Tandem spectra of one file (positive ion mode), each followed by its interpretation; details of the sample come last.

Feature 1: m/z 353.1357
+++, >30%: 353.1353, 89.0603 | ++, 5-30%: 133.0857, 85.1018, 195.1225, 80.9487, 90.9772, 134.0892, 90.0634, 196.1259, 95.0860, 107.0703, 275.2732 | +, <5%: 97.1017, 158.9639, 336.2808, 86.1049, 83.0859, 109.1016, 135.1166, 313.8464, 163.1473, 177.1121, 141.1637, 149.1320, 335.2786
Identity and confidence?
Low-mass fragments fit 109.1016 C8H13+, 107.0703 C4H11O3+, 97.1017 C7H13+, 95.0860 C7H11+, 89.0603 C4H9O2+, 85.1018 C6H13+, 83.0859 C6H11+. Retention 478 s.

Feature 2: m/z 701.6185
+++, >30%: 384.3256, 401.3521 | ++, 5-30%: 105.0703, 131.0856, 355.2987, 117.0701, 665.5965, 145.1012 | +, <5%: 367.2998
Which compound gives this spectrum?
Tentative composition C44H81N2O4+. Likely class: Fatty Acyls. Retention 471 s.
Annotated peaks: 367.2998 C26H39O+ | 145.1012 C11H13+ | 131.0856 C10H11+ | 117.0701 C9H9+ | 105.0703 C8H9+
Possible structures for C44H80N2O4 [M+H]+ (probability): CCCCCCC(O)CCCCCCCCCCC(=O)NCc1cccc(CNC(=O)CCCCCCCCCCC(O)CCCCCC)c1, p=0.33 | not listed, p=0.67

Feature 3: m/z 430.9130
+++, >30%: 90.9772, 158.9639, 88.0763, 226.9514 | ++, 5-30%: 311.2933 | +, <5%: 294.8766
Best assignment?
Likely salt cluster ion: C6H6O12Na7+. Retention 476 s.

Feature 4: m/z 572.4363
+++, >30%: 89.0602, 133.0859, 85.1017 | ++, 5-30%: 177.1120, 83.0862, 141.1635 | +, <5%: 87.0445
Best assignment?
Tentatively CCCCCCCCCCOCCOCCOCCOCCOCCOCCOCCOCCOCCO or a related isomer (C28H58O10, [M+NH4]+). Retention 468 s.
Annotated peaks: 177.1120 C8H17O4+ | 141.1635 C10H21+ | 133.0859 C6H13O3+ | 89.0602 C4H9O2+ | 87.0445 C4H7O2+ | 85.1017 C6H13+ | 83.0862 C6H11+
Possible structures for C28H58O10 [M+NH4]+ (probability): CCCCCCCCCCOCCOCCOCCOCCOCCOCCOCCOCCOCCO, p=0.32 | CC(C)CCCCCCCOCCOCCOCCOCCOCCOCCOCCOCCOCCO, p=0.04 | not listed, p=0.64

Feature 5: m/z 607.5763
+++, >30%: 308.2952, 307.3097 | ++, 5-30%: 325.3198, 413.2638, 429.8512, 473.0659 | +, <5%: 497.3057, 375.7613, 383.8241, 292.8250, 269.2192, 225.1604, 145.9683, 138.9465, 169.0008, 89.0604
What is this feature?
C38H75N2O3+; most likely C38H74N2O3 as [M+H]+. No structure assigned. A better scan would help confirm this. Retention 480 s.
Annotated peaks: 308.2952 C20H38NO+ | 225.1604 C12H21N2O2+
Possible structures for C38H74N2O3 [M+H]+ (probability): CCCCCCCCC=CCCCCCCCC(=O)NCCNC(=O)CCCCCCCCCCC(O)CCCCCC (in silico), p=0.11 | not listed, p=0.89

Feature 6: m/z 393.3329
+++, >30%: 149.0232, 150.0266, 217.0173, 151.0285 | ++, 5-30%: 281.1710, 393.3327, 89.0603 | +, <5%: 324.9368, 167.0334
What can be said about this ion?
Tentative composition C20H45N2O5+. This ion alone may not settle the call. Retention 474 s.

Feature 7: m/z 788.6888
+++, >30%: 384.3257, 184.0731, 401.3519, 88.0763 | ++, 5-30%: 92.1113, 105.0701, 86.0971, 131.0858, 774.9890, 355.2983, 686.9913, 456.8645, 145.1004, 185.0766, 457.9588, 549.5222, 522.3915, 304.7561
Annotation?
Low-mass fragments fit 131.0858 C10H11+, 105.0701 C8H9+, 88.0763 C4H10NO+, 86.0971 C5H12N+. Retention 485 s.

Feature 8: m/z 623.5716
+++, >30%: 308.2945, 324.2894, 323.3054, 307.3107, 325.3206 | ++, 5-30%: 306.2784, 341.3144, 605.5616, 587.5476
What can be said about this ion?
C38H75N2O4+; most likely C38H74N2O4 as [M+H]+. No structure assigned. Retention 480 s.

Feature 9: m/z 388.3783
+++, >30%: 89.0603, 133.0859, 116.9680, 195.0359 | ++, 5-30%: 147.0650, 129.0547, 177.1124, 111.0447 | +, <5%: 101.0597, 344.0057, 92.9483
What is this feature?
Low-mass fragments fit 133.0859 C6H13O3+, 129.0547 C6H9O3+, 111.0447 C6H7O2+, 89.0603 C4H9O2+. Retention 472 s.

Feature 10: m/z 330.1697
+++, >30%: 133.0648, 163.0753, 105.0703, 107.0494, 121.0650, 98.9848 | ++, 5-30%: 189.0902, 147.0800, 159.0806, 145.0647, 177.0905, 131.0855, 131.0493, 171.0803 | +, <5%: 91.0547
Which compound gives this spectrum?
Tentatively c1cc(OCC2CO2)ccc1Cc1ccc(OCC2CO2)cc1 or a related isomer (C19H20O4, [M+NH4]+). Likely class: Benzene and substituted derivatives. Retention 475 s.
Annotated peaks: 171.0803 C12H11O+ | 163.0753 C10H11O2+ | 159.0806 C11H11O+ | 147.0800 C10H11O+ | 145.0647 C10H9O+ | 133.0648 C9H9O+ | 131.0855 C10H11+ | 131.0493 C9H7O+ | 121.0650 C8H9O+ | 107.0494 C7H7O+ | 105.0703 C8H9+ | 91.0547 C7H7+
Possible structures for C19H20O4 [M+NH4]+ (probability): c1cc(OCC2CO2)ccc1Cc1ccc(OCC2CO2)cc1, p=0.15 | c1ccc(OCC2CO2)c(Cc2ccccc2OCC2CO2)c1, p=0.12 | c1ccc(OCC2CO2)c(Cc2ccc(OCC3CO3)cc2)c1, p=0.07 | not listed, p=0.66

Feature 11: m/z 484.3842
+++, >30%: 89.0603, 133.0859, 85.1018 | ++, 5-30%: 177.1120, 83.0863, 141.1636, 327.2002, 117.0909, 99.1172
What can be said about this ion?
Tentatively CCCCCCCCCCOCCOCCOCCOCCOCCOCCOCCO or a related isomer (C24H50O8, [M+NH4]+). Likely class: Organooxygen compounds. Retention 473 s.
Annotated peaks: 177.1120 C8H17O4+ | 141.1636 C10H21+ | 133.0859 C6H13O3+ | 117.0909 C6H13O2+ | 99.1172 C7H15+ | 89.0603 C4H9O2+ | 85.1018 C6H13+ | 83.0863 C6H11+
Possible structures for C24H50O8 [M+NH4]+ (probability): CCCCCCCCCCOCCOCCOCCOCCOCCOCCOCCO, p=0.54 | not listed, p=0.46

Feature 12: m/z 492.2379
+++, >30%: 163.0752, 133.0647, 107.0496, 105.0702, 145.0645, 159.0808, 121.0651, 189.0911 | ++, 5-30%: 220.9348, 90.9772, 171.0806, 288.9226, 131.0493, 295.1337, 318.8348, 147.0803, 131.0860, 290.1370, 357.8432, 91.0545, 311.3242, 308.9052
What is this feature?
C29H34NO6+; most likely C29H30O6 as [M+NH4]+. No structure assigned. Likely class: Benzene and substituted derivatives. Retention 478 s.
Annotated peaks: 295.1337 C19H19O3+ | 189.0911 C12H13O2+ | 171.0806 C12H11O+ | 163.0752 C10H11O2+ | 159.0808 C11H11O+ | 147.0803 C10H11O+ | 145.0645 C10H9O+ | 133.0647 C9H9O+ | 131.0860 C10H11+ | 131.0493 C9H7O+ | 121.0651 C8H9O+ | 107.0496 C7H7O+ | 105.0702 C8H9+ | 91.0545 C7H7+
Possible structures for C29H30O6 [M+NH4]+ (probability): c1ccc(OCC2CO2)c(Cc2cccc(Cc3ccccc3OCC3CO3)c2OCC2CO2)c1, p=0.09 | CC(c1ccc(OCC2CO2)cc1)(c1ccc(OCC2CO2)cc1)c1ccc(OCC2CO2)cc1, p=0.06 | c1cc(OCC2CO2)ccc1Cc1ccc(Cc2ccc(OCC3CO3)cc2)c(OCC2CO2)c1, p=0.04 | not listed, p=0.81

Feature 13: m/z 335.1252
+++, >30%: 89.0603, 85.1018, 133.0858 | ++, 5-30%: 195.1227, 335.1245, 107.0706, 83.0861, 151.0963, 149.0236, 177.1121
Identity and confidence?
C19H20NaO4+; most likely C19H20O4 as [M+Na]+. No structure assigned. This ion alone may not settle the call. Retention 481 s.
Annotated peaks: 335.1245 precursor | 149.0236 C8H5O3+ | 107.0706 C4H11O3+ | 85.1018 C6H13+ | 83.0861 C6H11+

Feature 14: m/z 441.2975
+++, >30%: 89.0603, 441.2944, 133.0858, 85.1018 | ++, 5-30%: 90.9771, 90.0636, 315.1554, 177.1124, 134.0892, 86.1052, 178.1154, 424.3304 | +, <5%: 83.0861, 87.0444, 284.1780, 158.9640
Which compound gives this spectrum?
Low-mass fragments fit 89.0603 C4H9O2+, 85.1018 C6H13+. Retention 491 s.

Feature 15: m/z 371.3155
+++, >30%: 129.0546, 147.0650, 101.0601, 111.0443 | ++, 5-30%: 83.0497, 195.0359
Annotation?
[M+H]+ of C22H42O4; best candidate, uncertain: Di(2-ethylhexyl) adipate, CCCCC(CC)COC(=O)CCCCC(=O)OCC(CC)CCCC. Retention 488 s.
Annotated peaks: 147.0650 C6H11O4+ | 129.0546 C6H9O3+ | 111.0443 C6H7O2+ | 101.0601 C5H9O2+ | 83.0497 C5H7O+
Possible structures for C22H42O4 [M+H]+ (probability): Di(2-ethylhexyl) adipate, CCCCC(CC)COC(=O)CCCCC(=O)OCC(CC)CCCC, p=0.53 | bis(2,2,4-trimethylpentyl) hexanedioate, CC(C)CC(C)(C)COC(=O)CCCCC(=O)OCC(C)(C)CC(C)C, p=0.05 | Dioctyl adipate, CCCCCCCCOC(=O)CCCCC(=O)OCCCCCCCC, p=0.04 | not listed, p=0.38

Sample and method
Organism or sample type: Homo sapiens
Instrument: Exactive (Thermo Scientific)
Strain: HepG2
Extract: chloroform/methanol
Treatment: untreated control
Material: hepatoma cells
Title: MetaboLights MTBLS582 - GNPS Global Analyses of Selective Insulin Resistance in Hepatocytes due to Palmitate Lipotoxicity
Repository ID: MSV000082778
